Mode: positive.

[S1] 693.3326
83.050 0.07 [C5H7O+], 89.060 0.12 [C4H9O2+], 103.076 0.16 [C5H11O2+], 111.044 0.15 [C6H7O2+], 127.076 0.05 [C7H11O2+], 129.055 0.05 [C6H9O3+], 133.086 0.07 [C6H13O3+], 147.102 0.06 [C7H15O3+], 155.070 1.00, 156.074 0.08, 173.081 0.25, 217.107 0.22 [C10H17O5+], 261.133 0.07 [C12H21O6+], 389.180 0.04, 433.207 0.03, 693.332 0.06 [precursor]
-> Ion C32H53O16+, likely [M+H]+ of C32H52O16; structure open. Estimated probability 0.75. It comes off at 4.2 min.

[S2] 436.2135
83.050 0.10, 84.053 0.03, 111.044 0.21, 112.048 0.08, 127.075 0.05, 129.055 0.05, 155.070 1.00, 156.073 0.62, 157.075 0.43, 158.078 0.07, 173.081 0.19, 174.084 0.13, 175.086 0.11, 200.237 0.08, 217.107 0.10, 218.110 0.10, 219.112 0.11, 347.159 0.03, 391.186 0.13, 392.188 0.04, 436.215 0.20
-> Reads as magnesium adduct ion (MgC16H34N3O9+). Estimated probability 0.76. It comes off at 4.1 min.

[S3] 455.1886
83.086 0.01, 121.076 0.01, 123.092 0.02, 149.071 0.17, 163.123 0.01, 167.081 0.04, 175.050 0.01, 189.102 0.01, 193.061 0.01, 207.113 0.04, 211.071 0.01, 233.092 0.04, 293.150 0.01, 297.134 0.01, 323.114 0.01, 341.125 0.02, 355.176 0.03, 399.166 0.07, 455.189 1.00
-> Composition C20H32NaO10+; not identified further. This ion alone may not settle the call. It comes off at 4.2 min.

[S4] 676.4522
85.065 0.18 [C5H9O+], 87.045 0.30 [C4H7O2+], 89.060 0.12 [C4H9O2+], 103.076 0.78 [C5H11O2+], 104.079 0.04, 114.092 0.04, 117.091 0.07 [C6H13O2+], 129.091 0.30 [C7H13O2+], 131.107 0.04, 133.086 0.07 [C6H13O3+], 147.102 0.32 [C7H15O3+], 155.070 0.03, 173.117 0.14 [C9H17O3+], 200.237 1.00 [C13H30N+], 201.241 0.14
-> Tentative composition C31H66NO14+. A better scan would help confirm this. Estimated probability 0.69. It comes off at 4.2 min.

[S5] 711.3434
83.050 0.06 [C5H7O+], 111.044 0.16 [C6H7O2+], 123.092 0.05, 127.075 0.04, 129.055 0.06 [C6H9O3+], 155.070 1.00, 156.074 0.10, 173.081 0.37, 174.084 0.04, 199.096 0.04, 217.107 0.40 [C10H17O5+], 218.110 0.05, 261.133 0.20 [C12H21O6+], 262.137 0.03, 389.180 0.14 [C18H29O9+], 390.184 0.03, 433.207 0.16 [C20H33O10+], 434.210 0.04, 477.233 0.05 [C22H37O11+], 605.281 0.05 [C28H45O14+ (loss of C4H10O3)], 649.306 0.03, 693.332 0.04
-> Tentative composition C32H55O17+. Estimated probability 0.55. It comes off at 4.2 min.

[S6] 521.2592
83.050 0.08 [C5H7O+], 89.060 0.09 [C4H9O2+], 111.044 0.19 [C6H7O2+], 127.075 0.06 [C7H11O2+], 129.055 0.04, 133.086 0.03, 137.060 0.03, 155.070 1.00, 156.074 0.09, 173.081 0.30, 174.084 0.03, 217.107 0.25 [C10H17O5+], 218.110 0.03, 261.133 0.04, 389.180 0.10 [C18H29O9+ (loss of C6H12O3)], 433.206 0.05 [C20H33O10+ (loss of C4H8O2)], 477.233 0.04 [C22H37O11+ (loss of C2H4O)], 521.260 0.07 [precursor]
-> Ion C24H41O12+, likely [M+H]+ of C24H40O12; structure open. Likely class: Carboxylic acids and derivatives. Estimated probability 0.77. It comes off at 4.2 min.

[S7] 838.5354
83.087 0.04, 87.045 0.16 [C4H7O2+], 89.060 0.49 [C4H9O2+], 103.076 1.00 [C5H11O2+], 104.079 0.06, 113.060 0.06 [C6H9O2+], 117.093 0.12 [C6H13O2+], 129.093 0.04, 133.086 0.24 [C6H13O3+], 147.102 0.26 [C7H15O3+], 148.107 0.03, 155.072 0.03, 161.119 0.03, 177.115 0.03, 193.061 0.05, 211.072 0.05, 251.080 0.15, 293.154 0.04 [C20H21O2+], 361.117 0.14, 393.239 0.05, 838.534 0.09 [precursor]
-> Ion C38H80NO18+, likely [M+NH4]+ of C38H76O18; structure open. Estimated probability 0.74. It comes off at 4.2 min.
Ranked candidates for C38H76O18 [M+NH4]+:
- 32% C=CCOCCOCCOCCOCCOCCOCCOCCOCCOCCOCCOCCOCCOCCOCCOCCOCCOCCOC
- 5% C=COCCCOCCOCCOCCOCCOCCOCCOCCOCCOCCOCCOCCOCCOCCOCCOCCOCCOC
- 63% none of these

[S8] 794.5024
87.045 0.15 [C4H7O2+], 89.060 0.41 [C4H9O2+], 103.076 1.00 [C5H11O2+], 104.079 0.05, 113.060 0.05 [C6H9O2+], 117.091 0.12 [C6H13O2+], 133.086 0.19 [C6H13O3+], 147.101 0.26 [C7H15O3+], 177.112 0.04 [C8H17O4+], 794.510 0.08 [precursor]
-> Tentative composition C36H76NO17+. Estimated probability 0.78. It comes off at 4.1 min.
Ranked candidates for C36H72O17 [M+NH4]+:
- 39% C=CCOCCOCCOCCOCCOCCOCCOCCOCCOCCOCCOCCOCCOCCOCCOCCOCCOC
- 6% C=COCCCOCCOCCOCCOCCOCCOCCOCCOCCOCCOCCOCCOCCOCCOCCOCCOC
- 55% none of these

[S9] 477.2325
83.050 0.08 [C5H7O+], 111.044 0.18 [C6H7O2+], 127.075 0.05 [C7H11O2+], 129.055 0.03, 155.070 1.00, 156.074 0.10, 173.081 0.25, 217.107 0.21 [C10H17O5+], 261.133 0.05 [C12H21O6+], 389.180 0.10 [C18H29O9+ (loss of C4H8O2)], 433.207 0.05 [C20H33O10+ (loss of C2H4O)], 477.232 0.12 [precursor]
-> Ion C22H37O11+, likely [M+H]+ of C22H36O11; structure open. Estimated probability 0.79. It comes off at 4.1 min.
Ranked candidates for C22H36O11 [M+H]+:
- 20% O=C1CCCCC(=O)OCCOCCOC(=O)CCCCC(=O)OCCOCCOCCO1 (in silico)
- 80% none of these

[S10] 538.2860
83.050 0.04 [C5H7O+], 89.060 0.09 [C4H9O2+], 111.044 0.14 [C6H7O2+], 127.075 0.04, 133.086 0.05 [C6H13O3+], 137.060 0.04, 155.070 1.00, 156.074 0.10, 173.081 0.34, 174.084 0.03, 199.097 0.03, 217.107 0.36 [C10H17O5+], 218.110 0.04, 261.133 0.07 [C12H21O6+], 345.154 0.04, 389.180 0.18 [C18H29O9+ (loss of C6H15NO3)], 390.184 0.04, 433.207 0.11 [C20H33O10+ (loss of C4H11NO2)], 477.233 0.09 [C22H37O11+ (loss of C2H7NO)], 521.259 0.46 [C24H41O12+ (loss of NH3)], 522.263 0.16
-> Ion C24H44NO12+, likely [M+NH4]+ of C24H40O12; structure open. Likely class: Carboxylic acids and derivatives. Estimated probability 0.88. It comes off at 4.2 min.

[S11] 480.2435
83.050 0.06 [C5H7O+], 111.044 0.14 [C6H7O2+], 127.075 0.04, 129.055 0.04, 155.070 1.00, 156.074 0.18, 157.075 0.07, 173.081 0.22, 174.084 0.04, 205.016 0.04, 217.107 0.16 [C10H17O5+], 218.110 0.04, 266.080 0.13, 389.180 0.09 [C18H29O9+ (loss of C3H9NO2)], 390.183 0.03, 433.207 0.73 [C20H33O10+ (loss of CH5NO)], 434.210 0.22, 435.212 0.03
-> Tentative composition C21H38NO11+. Estimated probability 0.60. It comes off at 4.1 min.

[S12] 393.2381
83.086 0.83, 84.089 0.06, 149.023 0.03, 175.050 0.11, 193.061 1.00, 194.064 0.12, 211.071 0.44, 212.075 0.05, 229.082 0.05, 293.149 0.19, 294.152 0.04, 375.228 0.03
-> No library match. Tentative formulas, best first: C21H33N2O5+ 0.64. If right, neutral C21H32N2O5, [M+H]+. Assuming C21H33N2O5+: fragment formulas: 293.149 C15H21N2O4+, 229.082 C9H13N2O5+, 211.071 C9H11N2O4+, 193.061 C9H9N2O3+, 175.050 C9H7N2O2+, 83.086 C6H11+. It comes off at 4.2 min.

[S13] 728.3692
83.050 0.05 [C5H7O+], 111.044 0.15 [C6H7O2+], 127.075 0.03, 129.055 0.05 [C6H9O3+], 155.070 1.00, 156.074 0.09, 158.117 0.03, 173.081 0.39, 174.084 0.03, 199.096 0.03, 217.107 0.43 [C10H17O5+], 218.110 0.05, 261.133 0.19 [C12H21O6+], 389.180 0.18 [C18H29O9+], 390.183 0.04, 433.207 0.21 [C20H33O10+], 434.210 0.05, 477.232 0.06 [C22H37O11+], 605.281 0.07, 649.306 0.05 [C30H49O15+ (loss of C2H9NO2)], 693.333 0.04
-> Tentative composition C32H58NO17+. Estimated probability 0.56. It comes off at 4.2 min.
Ranked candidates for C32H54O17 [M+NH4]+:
- 19% O=C(CCCCC(=O)OCCOCCOC(=O)CCCCC(=O)OCCOCCOC(=O)CCCCC(=O)OCCOCCO)OCCO (in silico)
- 81% none of these

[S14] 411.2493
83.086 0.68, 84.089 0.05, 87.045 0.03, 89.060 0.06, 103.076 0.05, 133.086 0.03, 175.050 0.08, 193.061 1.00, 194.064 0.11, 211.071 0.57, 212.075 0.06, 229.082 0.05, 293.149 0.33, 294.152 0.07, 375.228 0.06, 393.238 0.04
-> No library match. Tentative formulas, best first: C21H35N2O6+ 0.71. If right, neutral C21H34N2O6, [M+H]+. Assuming C21H35N2O6+: fragment formulas: 393.238 C21H33N2O5+, 375.228 C21H31N2O4+, 293.149 C15H21N2O4+, 229.082 C9H13N2O5+, 211.071 C9H11N2O4+, 193.061 C9H9N2O3+, 175.050 C9H7N2O2+, 103.076 C5H11O2+, 83.086 C6H11+. It comes off at 4.2 min.

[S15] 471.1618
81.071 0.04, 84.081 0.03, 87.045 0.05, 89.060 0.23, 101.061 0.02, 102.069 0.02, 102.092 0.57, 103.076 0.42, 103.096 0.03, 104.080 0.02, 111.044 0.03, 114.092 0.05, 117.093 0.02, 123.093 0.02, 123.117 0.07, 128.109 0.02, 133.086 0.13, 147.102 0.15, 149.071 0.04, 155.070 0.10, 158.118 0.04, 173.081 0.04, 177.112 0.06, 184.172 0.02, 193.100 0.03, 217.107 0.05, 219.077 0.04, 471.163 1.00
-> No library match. Tentative formulas, best first: C20H27N2O11+ 0.11. Small ions: 89.060 C4H9O2+, 87.045 C4H7O2+, 84.081 C5H10N+, 81.071 C6H9+. It comes off at 4.1 min.

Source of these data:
Sample origin: Homo sapiens
Acquired on: Q Exactive
Study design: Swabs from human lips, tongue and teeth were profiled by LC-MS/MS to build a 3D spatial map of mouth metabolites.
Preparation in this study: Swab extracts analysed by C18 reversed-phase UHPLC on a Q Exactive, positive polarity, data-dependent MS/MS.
Material: mouth swab
Method: C18 RP-UHPLC, Q Exactive, positive mode
Data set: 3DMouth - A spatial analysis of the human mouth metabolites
Keywords: Human, Swab, Mouth, Teeth
